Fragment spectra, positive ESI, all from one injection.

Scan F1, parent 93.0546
1. 57.034 100 "C3H5O+ (loss of 2 H2O)"
2. 91.054 16
3. 53.039 9
4. 75.044 7 "C3H7O2+ (loss of H2O)"
What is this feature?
[M+H]+ of C3H8O3, probably Glycerol, OCC(O)CO. Likely class: Organooxygen compounds. Retention time: 35 s.
Structure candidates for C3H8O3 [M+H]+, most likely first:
- Glycerol, OCC(O)CO: 0.75
- other: 0.25

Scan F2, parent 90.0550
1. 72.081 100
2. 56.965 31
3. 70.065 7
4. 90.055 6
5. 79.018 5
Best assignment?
Composition C3H8NO2+; not identified further. Much of the strong signal is not assigned to this ion. Retention time: 53 s.

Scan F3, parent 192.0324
1. 146.027 100 "C5H8NO2S+ (loss of CH2O2)"
2. 146.060 84
3. 100.022 40 "C4H6NS+ (loss of C2H4O4)"
4. 88.039 30 "C3H6NO2+ (loss of C3H4O2S)"
5. 58.995 24 "C2H3S+ (loss of C4H7NO4)"
6. 105.001 16 "C3H5O2S+ (loss of C3H5NO2)"
7. 86.990 12 "C3H3OS+ (loss of C3H7NO3)"
8. 174.055 12
9. 146.096 11
10. 192.033 10 "C6H10NO4S+ (precursor)"
Which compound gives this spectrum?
C6H10NO4S+; most likely C6H9NO4S as [M+H]+. No structure assigned. Likely class: Carboxylic acids and derivatives. Retention time: 35 s.
Structure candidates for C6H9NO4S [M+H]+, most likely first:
- 2-(carboxymethyl)-1,3-thiazolidine-4-carboxylic acid, O=C(O)CC1NC(C(=O)O)CS1: 0.30
- 2-methyl-1,3-thiazolidine-2,4-dicarboxylic acid, CC1(C(=O)O)NC(C(=O)O)CS1: 0.27
- thiomorpholine-3,5-dicarboxylic acid, O=C(O)C1CSCC(C(=O)O)N1: 0.05
- other: 0.38

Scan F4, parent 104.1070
1. 104.107 100 "C5H14NO+ (precursor)"
2. 60.081 29 "C3H10N+ (loss of C2H4O)"
3. 58.065 12 "C3H8N+ (loss of C2H6O)"
4. 87.044 4
5. 86.060 2
6. 76.026 2
7. 86.096 2 "C5H12N+ (loss of H2O)"
8. 69.034 1
Annotation?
Tentatively Choline, C[N+](C)(C)CCO or a related isomer (C5H14NO, [M]+). Likely class: Organonitrogen compounds. Retention time: 47 s.
Structure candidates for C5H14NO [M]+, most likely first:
- Choline, C[N+](C)(C)CCO: 0.47
- other: 0.53

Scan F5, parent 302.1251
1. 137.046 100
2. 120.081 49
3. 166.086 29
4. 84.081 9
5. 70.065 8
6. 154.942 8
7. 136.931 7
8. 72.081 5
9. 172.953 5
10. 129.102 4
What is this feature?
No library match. Candidate ion formulas, none certain: C14H16N5O3+ (score 0.66, explains 79%). If right, neutral C14H15N5O3, [M+H]+. If C14H16N5O3+: assigned ions: 166.086 C9H12NO2+, 137.046 C5H5N4O+, 120.081 C8H10N+, 84.081 C5H10N+, 72.081 C4H10N+, 70.065 C4H8N+. Retention time: 37 s.

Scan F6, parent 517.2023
1. 274.092 100 "C11H16NO7+"
2. 334.113 47 "C12H17N5NaO5+ (loss of C9H13NO3)"
3. 121.029 37 "C7H5O2+"
4. 84.081 36 "C5H10N+"
5. 70.065 25 "C4H8N+"
6. 316.103 23
7. 129.102 22 "C6H13N2O+"
8. 120.081 22 "C8H10N+"
9. 72.081 13 "C4H10N+"
10. 179.035 12
What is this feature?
Ion formula probably C21H30N6NaO8+. Another ion of the same compound would help confirm this. Retention time: 39 s.

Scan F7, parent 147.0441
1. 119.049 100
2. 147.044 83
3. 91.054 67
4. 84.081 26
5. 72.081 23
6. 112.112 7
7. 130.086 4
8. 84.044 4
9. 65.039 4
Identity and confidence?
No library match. Formula: undetermined. Precursor loses CO to 119.049. By mass alone: 91.054 C7H7+, 84.081 C5H10N+, 72.081 C4H10N+. Commonly read as 91.054 (benzyl or tropylium), 84.081 (lysine or pipecolate immonium), though other structures fit. Retention time: 33 s.

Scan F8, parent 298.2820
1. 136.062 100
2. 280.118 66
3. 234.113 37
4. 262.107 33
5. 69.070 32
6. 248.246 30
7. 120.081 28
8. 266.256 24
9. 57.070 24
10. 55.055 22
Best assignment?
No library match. Formula: undetermined. Precursor loses CH4O to 266.256. By mass alone: 69.070 C5H9+, 57.070 C4H9+, 55.055 C4H7+. Retention time: 48 s.

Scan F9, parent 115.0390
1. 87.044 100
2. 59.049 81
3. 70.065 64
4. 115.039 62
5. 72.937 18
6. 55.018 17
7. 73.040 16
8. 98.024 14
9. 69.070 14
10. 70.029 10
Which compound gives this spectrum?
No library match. Formula: undetermined. Precursor loses CO to 87.044, C2H4O2 to 55.018. By mass alone: 87.044 C4H7O2+, 73.040 C2H5N2O+, 70.029 C3H4NO+, 59.049 C3H7O+, 55.018 C3H3O+. Retention time: 51 s.

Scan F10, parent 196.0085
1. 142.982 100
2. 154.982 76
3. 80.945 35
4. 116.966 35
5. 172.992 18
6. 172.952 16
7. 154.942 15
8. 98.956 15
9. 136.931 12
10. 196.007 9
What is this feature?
Likely inorganic or metal-containing ion. Retention time: 43 s.

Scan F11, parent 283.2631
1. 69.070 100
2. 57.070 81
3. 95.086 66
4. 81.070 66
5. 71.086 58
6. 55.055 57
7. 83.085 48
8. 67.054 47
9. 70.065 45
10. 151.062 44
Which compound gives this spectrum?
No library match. Formula: undetermined. By mass alone: 95.086 C7H11+, 83.085 C6H11+, 81.070 C6H9+, 71.086 C5H11+, 70.065 C4H8N+, 69.070 C5H9+, 67.054 C5H7+, 57.070 C4H9+, 55.055 C4H7+. Commonly read as 70.065 (proline immonium), though other structures fit. Retention time: 33 s.

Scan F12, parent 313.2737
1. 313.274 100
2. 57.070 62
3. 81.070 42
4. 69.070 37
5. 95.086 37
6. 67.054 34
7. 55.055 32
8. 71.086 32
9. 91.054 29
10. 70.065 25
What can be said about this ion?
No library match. Formula: undetermined. By mass alone: 95.086 C7H11+, 91.054 C7H7+, 81.070 C6H9+, 71.086 C5H11+, 70.065 C4H8N+, 69.070 C5H9+, 67.054 C5H7+, 57.070 C4H9+, 55.055 C4H7+. Commonly read as 91.054 (benzyl or tropylium), 70.065 (proline immonium), though other structures fit. Retention time: 47 s.

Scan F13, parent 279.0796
1. 148.076 100 "C9H10NO+ (piece *Cc1c[nH]c2ccc(O)cc12)"
2. 132.011 85 "C4H6NO2S+ (piece *C1NC(C(=O)O)CS1)"
3. 86.006 49 "C3H4NS+ (loss of C10H11NO3)"
4. 149.023 48 "C8H5O3+ (loss of C5H10N2S)"
5. 190.032 35 "C10H8NOS+ (loss of C3H7NO2)"
6. 81.070 25 "C6H9+ (loss of C7H6N2O3S)"
7. 67.054 22 "C5H7+"
8. 150.058 22
9. 95.086 21 "C7H11+ (loss of C6H4N2O3S)"
10. 84.044 20 "C4H6NO+ (loss of C9H9NO2S)"
What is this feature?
[M+H]+ of C13H14N2O3S, probably O=C(O)C1CSC(Cc2c[nH]c3ccc(O)cc23)N1. Likely class: Carboxylic acids and derivatives. Retention time: 39 s.
Structure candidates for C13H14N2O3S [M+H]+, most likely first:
- O=C(O)C1CSC(Cc2c[nH]c3ccc(O)cc23)N1: 0.70
- other: 0.30

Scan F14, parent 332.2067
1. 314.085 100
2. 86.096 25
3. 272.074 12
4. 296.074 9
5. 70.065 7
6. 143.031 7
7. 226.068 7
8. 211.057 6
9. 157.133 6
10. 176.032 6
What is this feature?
Ion formula probably C16H30NO6+. This scan alone may not settle the call. Retention time: 42 s.

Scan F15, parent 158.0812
1. 112.112 100
2. 112.076 98 "C6H10NO+ (loss of CH2O2)"
3. 158.081 60 "C7H12NO3+ (precursor)"
4. 106.992 51
5. 70.065 47 "C4H8N+ (loss of C3H4O3)"
6. 98.060 37 "C5H8NO+ (loss of C2H4O2)"
7. 125.003 34
8. 84.081 32 "C5H10N+ (loss of C2H2O3)"
9. 78.997 26
10. 84.044 26 "C4H6NO+ (loss of C3H6O2)"
Which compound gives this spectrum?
Composition C7H12NO3+; not identified further. Retention time: 39 s.

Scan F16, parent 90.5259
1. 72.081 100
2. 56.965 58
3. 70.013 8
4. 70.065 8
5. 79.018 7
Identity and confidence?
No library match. Formula: undetermined. Retention time: 51 s.

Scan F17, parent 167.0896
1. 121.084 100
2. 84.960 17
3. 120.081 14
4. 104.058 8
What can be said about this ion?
Ion formula probably C9H12NO2+. What was isolated is the M+1 isotope of that ion. Retention time: 45 s.

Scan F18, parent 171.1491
1. 171.149 100 "C9H19N2O+ (precursor)"
2. 72.044 85 "C3H6NO+ (loss of C6H13N)"
3. 89.071 85 "C3H9N2O+ (loss of C6H10)"
4. 55.055 41 "C4H7+ (loss of C5H12N2O)"
5. 83.086 29 "C6H11+ (loss of C3H8N2O)"
6. 86.096 23 "C5H12N+ (loss of C4H7NO)"
7. 72.081 16 "C4H10N+ (loss of C5H9NO)"
8. 69.070 16 "C5H9+ (loss of C4H10N2O)"
9. 84.044 13 "C4H6NO+ (loss of C5H13N)"
10. 97.101 9 "C7H13+ (loss of C2H6N2O)"
What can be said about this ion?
C9H19N2O+; most likely C9H18N2O as [M+H]+. No structure assigned. Retention time: 43 s.
Structure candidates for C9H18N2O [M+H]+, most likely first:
- 3-Cyclohexyl-1,1-dimethylurea, CN(C)C(=O)NC1CCCCC1: 0.25
- other: 0.75

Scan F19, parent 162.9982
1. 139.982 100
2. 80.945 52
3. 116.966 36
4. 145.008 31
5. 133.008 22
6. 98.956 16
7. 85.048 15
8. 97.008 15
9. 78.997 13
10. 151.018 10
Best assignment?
Likely inorganic or metal-containing ion. This scan alone may not settle the call. Retention time: 52 s.

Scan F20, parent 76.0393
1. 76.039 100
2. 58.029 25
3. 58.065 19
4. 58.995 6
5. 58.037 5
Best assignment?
C2H6NO2+; most likely C2H5NO2 as [M+H]+. No structure assigned. Retention time: 39 s.

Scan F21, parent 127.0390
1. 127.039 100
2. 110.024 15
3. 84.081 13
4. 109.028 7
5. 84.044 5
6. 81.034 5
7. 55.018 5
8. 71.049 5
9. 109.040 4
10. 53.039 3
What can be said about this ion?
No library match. Formula: undetermined. Precursor loses H2O to 109.028, CH2O2 to 81.034, C2H2O3 to 53.039. By mass alone: 109.028 C6H5O2+, 81.034 C5H5O+, 71.049 C4H7O+, 55.018 C3H3O+, 53.039 C4H5+. Retention time: 46 s.

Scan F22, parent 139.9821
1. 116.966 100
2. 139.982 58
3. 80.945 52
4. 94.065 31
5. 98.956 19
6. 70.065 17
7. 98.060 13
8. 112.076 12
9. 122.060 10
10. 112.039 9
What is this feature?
Likely inorganic or metal-containing ion. Retention time: 39 s.

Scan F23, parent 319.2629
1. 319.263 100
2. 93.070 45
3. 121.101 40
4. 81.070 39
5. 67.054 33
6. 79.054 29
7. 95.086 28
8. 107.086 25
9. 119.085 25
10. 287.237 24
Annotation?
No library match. Formula: undetermined. Precursor loses CH4O to 287.237. By mass alone: 121.101 C9H13+, 119.085 C9H11+, 107.086 C8H11+, 95.086 C7H11+, 93.070 C7H9+, 81.070 C6H9+, 79.054 C6H7+, 67.054 C5H7+. Retention time: 41 s.

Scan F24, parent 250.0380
1. 186.022 100 "C7H8NO3S+ (loss of CH2O2 + H2O)"
2. 136.062 61
3. 204.033 40 "C7H10NO4S+ (loss of CH2O2)"
4. 112.022 33 "C5H6NS+ (loss of C3H6O6)"
5. 140.017 27 "C6H6NOS+ (loss of C2H6O5)"
6. 250.039 27 "C8H12NO6S+ (precursor)"
7. 84.081 22 "C5H10N+ (loss of C3H2O6S)"
8. 179.027 21
9. 158.027 21 "C6H8NO2S+ (loss of C2H4O4)"
10. 128.034 12 "C5H6NO3+ (loss of C3H6O3S)"
Annotation?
Ion formula probably C8H12NO6S+. Likely class: Carboxylic acids and derivatives. Retention time: 48 s.
Structure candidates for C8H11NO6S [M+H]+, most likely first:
- 2-(2-carboxyethyl)-1,3-thiazolidine-2,4-dicarboxylic acid, O=C(O)CCC1(C(=O)O)NC(C(=O)O)CS1: 0.39
- O=C(O)CCC(=NC(CS)C(=O)O)C(=O)O (in silico): 0.04
- other: 0.57

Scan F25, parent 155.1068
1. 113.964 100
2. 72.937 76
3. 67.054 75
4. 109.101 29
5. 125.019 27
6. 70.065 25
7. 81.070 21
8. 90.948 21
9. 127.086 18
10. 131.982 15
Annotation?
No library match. Formula: undetermined. Precursor loses CH2O2 to 109.101. By mass alone: 127.086 C6H11N2O+, 109.101 C8H13+, 81.070 C6H9+, 67.054 C5H7+. Retention time: 37 s.

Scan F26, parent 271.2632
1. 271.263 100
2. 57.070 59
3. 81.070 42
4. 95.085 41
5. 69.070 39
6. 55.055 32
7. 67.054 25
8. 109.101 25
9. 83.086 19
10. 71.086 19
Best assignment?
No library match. Formula: undetermined. By mass alone: 83.086 C6H11+, 71.086 C5H11+, 69.070 C5H9+, 67.054 C5H7+, 57.070 C4H9+, 55.055 C4H7+. Retention time: 55 s.

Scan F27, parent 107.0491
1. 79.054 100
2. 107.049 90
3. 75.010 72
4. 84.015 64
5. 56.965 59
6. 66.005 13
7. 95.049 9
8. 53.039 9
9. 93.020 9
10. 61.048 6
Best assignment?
Composition C7H7O+; not identified further. Much of the strong signal is not assigned to this ion. Retention time: 32 s.

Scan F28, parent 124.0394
1. 124.039 100 "C6H6NO2+ (precursor)"
2. 96.044 14 "C5H6NO+ (loss of CO)"
3. 80.050 11 "C5H6N+ (loss of CO2)"
4. 81.053 3
5. 78.034 3 "C5H4N+ (loss of CH2O2)"
6. 97.048 1
7. 68.050 1 "C4H6N+ (loss of C2O2)"
Best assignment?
[M+H]+ of C6H5NO2, probably nicotinic acid, O=C(O)c1cccnc1. Likely class: Pyridines and derivatives. Retention time: 47 s.
Structure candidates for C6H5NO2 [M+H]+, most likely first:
- nicotinic acid, O=C(O)c1cccnc1: 0.86
- other: 0.14

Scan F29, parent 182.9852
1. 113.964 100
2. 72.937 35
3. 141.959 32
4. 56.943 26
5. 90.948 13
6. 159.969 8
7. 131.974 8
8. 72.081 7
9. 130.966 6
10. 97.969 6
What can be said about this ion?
Likely inorganic or metal-containing ion. Retention time: 53 s.

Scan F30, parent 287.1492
1. 113.060 100 "C6H9O2+ (loss of C8H14O4)"
2. 69.034 14 "C4H5O+"
3. 112.051 13
4. 136.062 9
5. 70.065 5
What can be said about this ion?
Tentatively C=C(C)C(=O)OCCOCCOCCOC(=O)C(=C)C (C14H22O6, [M+H]+). Retention time: 38 s.
Structure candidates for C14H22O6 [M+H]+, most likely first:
- C=C(C)C(=O)OCCOCCOCCOC(=O)C(=C)C: 0.68
- other: 0.32

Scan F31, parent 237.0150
1. 237.015 100 "C10H9N2OS2+ (precursor)"
2. 177.012 74 "C8H5N2OS+ (loss of C2H4S)"
3. 61.011 57 "C2H5S+ (loss of C8H4N2OS)"
4. 152.016 28 "C7H6NOS+ (loss of C3H3NS)"
5. 146.060 20 "C9H8NO+ (loss of CHNS2)"
6. 136.076 16
7. 86.006 13 "C3H4NS+ (loss of C7H5NOS)"
8. 174.055 12
9. 192.066 12
10. 94.065 9
What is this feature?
C10H9N2OS2+; most likely C10H8N2OS2 as [M+H]+. No structure assigned. Likely class: Benzothiazoles. Retention time: 37 s.
Structure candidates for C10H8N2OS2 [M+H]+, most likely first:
- 2-(4,5-dihydro-1,3-thiazol-2-yl)-1,3-benzothiazol-6-ol, Oc1ccc2nc(C3=NCCS3)sc2c1: 0.30
- 2-(4,5-dihydro-1,3-thiazol-2-yl)-1,2-benzothiazol-3-one, O=c1c2ccccc2sn1C1=NCCS1: 0.16
- 2-(4,5-dihydro-1,3-thiazol-2-yl)-1,3-benzothiazol-4-ol, Oc1cccc2sc(C3=NCCS3)nc12: 0.07
- other: 0.47

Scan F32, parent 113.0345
1. 113.035 100 "C4H5N2O2+ (precursor)"
2. 70.029 43 "C3H4NO+ (loss of HNCO)"
3. 96.008 26 "C4H2NO2+ (loss of NH3)"
4. 69.034 14
5. 95.024 4 "C4H3N2O+ (loss of H2O)"
What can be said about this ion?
Tentatively Uracil, O=c1cc[nH]c(=O)[nH]1 or a related isomer (C4H4N2O2, [M+H]+). Likely class: Diazines. Retention time: 50 s.
Structure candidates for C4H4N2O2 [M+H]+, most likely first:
- Uracil, O=c1cc[nH]c(=O)[nH]1: 0.40
- other: 0.60

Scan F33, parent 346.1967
1. 72.081 100 "C4H10N+"
2. 171.149 34 "C9H19N2O+ (loss of C6H9NO5)"
3. 199.144 27 "C10H19N2O2+ (loss of C5H9NO4)"
4. 148.060 11 "C5H10NO4+ (loss of C10H18N2O2)"
5. 84.081 9 "C5H10N+"
6. 247.129 7 "C10H19N2O5+ (loss of C5H9NO)"
7. 55.055 7 "C4H7+"
8. 136.062 5
9. 84.045 4 "C4H6NO+"
Annotation?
Tentatively Val-Val-Glu, CC(C)C(N)C(=O)NC(C(=O)NC(CCC(=O)O)C(=O)O)C(C)C or a related isomer (C15H27N3O6, [M+H]+). Likely class: Polypeptides. Retention time: 35 s.
Structure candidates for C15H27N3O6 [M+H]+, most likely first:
- Val-Val-Glu, CC(C)C(N)C(=O)NC(C(=O)NC(CCC(=O)O)C(=O)O)C(C)C: 0.65
- other: 0.35

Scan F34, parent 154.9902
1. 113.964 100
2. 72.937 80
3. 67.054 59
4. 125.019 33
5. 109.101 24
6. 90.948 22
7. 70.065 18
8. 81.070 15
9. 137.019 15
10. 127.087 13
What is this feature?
Probably not a sample metabolite as such: iron adduct ion, FeC4H7N2O+. Retention time: 52 s.

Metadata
Organism or sample type: Mus musculus
Instrument: Q Exactive
Setting: ileum
Time: 89 days post infection
Treatment: Trypanosoma cruzi infection
Distance from anus: 10 cm
Method: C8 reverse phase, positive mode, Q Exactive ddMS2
Health: Chagas disease
Material: small intestine tissue
Dataset: Mice GIMap Small-Intestine Positive
Repository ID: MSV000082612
